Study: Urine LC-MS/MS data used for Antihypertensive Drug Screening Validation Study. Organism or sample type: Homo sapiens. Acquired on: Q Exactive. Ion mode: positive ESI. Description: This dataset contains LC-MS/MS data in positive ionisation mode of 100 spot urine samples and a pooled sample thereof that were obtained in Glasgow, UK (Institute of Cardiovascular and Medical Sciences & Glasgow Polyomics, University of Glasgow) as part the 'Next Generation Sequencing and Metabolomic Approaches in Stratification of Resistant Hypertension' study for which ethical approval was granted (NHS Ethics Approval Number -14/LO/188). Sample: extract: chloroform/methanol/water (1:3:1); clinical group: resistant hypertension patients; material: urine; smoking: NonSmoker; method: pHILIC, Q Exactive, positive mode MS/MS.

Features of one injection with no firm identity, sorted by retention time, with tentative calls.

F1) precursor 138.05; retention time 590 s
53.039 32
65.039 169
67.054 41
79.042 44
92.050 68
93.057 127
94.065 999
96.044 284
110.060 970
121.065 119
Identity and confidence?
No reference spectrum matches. Formula: undetermined. Small ions: 65.039 C5H5+.

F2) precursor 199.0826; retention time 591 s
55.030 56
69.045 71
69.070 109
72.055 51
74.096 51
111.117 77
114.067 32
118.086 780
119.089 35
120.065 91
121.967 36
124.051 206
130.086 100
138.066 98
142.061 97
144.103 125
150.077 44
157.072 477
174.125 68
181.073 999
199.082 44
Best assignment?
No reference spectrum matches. Formula: undetermined. Small ions: 142.061 C5H8N3O2+, 138.066 C6H8N3O+, 130.086 C6H12NO2+, 120.065 C4H10NO3+, 118.086 C5H12NO2+, 74.096 C4H12N+, 72.055 C2H6N3+, 69.070 C5H9+, 69.045 C3H5N2+, 55.030 C2H3N2+.

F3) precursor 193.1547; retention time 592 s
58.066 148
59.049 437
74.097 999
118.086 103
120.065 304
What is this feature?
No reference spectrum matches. Formula: undetermined. Small ions: 120.065 C4H10NO3+, 118.086 C5H12NO2+, 74.097 C4H12N+, 59.049 C3H7O+, 58.066 C3H8N+.

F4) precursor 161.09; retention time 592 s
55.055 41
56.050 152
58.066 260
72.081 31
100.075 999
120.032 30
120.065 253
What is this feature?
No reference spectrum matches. Formula: undetermined. Small ions: 120.065 C4H10NO3+, 100.075 C5H10NO+.

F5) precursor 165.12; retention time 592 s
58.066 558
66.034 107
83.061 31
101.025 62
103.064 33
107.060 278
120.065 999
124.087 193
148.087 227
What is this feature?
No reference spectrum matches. Formula: undetermined.

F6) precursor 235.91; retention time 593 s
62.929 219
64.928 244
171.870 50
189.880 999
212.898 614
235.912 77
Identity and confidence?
Likely inorganic or metal-containing ion.

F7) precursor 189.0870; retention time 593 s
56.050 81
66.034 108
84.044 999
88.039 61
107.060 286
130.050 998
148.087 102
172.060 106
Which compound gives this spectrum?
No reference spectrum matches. Formula: undetermined. Small ions: 130.050 C5H8NO3+, 88.039 C3H6NO2+, 84.044 C4H6NO+, 66.034 C4H4N+, 56.050 C3H6N+.

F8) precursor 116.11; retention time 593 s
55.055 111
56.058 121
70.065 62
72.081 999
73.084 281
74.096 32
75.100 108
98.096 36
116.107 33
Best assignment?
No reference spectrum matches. Formula: undetermined.

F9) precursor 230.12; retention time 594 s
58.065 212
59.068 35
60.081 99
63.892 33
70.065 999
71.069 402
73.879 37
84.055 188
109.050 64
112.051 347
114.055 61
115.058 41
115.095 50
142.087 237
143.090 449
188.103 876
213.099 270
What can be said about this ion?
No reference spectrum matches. Formula: undetermined. Small ions: 142.087 C7H12NO2+, 114.055 C5H8NO2+, 70.065 C4H8N+, 60.081 C3H10N+, 58.065 C3H8N+.

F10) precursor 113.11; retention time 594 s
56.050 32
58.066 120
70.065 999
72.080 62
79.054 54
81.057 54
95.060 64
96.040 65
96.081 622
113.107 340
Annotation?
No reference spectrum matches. Formula: undetermined.

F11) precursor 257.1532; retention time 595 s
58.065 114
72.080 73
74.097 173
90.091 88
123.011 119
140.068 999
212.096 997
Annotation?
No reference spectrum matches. Formula: undetermined. Small ions: 90.091 C4H12NO+, 74.097 C4H12N+, 72.080 C4H10N+, 58.065 C3H8N+.

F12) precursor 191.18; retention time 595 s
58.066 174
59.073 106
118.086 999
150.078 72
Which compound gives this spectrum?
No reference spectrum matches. Formula: undetermined.

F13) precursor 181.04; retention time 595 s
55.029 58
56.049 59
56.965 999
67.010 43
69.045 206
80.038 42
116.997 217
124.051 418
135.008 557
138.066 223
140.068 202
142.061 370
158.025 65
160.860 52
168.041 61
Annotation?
Reads as calcium adduct ion (CaC5H9N4O+).

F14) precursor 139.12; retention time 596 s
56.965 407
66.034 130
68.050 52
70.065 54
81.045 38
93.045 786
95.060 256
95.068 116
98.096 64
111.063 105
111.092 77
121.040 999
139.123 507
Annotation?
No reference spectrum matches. Formula: undetermined.

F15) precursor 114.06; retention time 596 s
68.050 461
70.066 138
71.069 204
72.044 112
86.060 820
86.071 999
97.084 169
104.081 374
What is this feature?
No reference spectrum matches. Formula: undetermined.
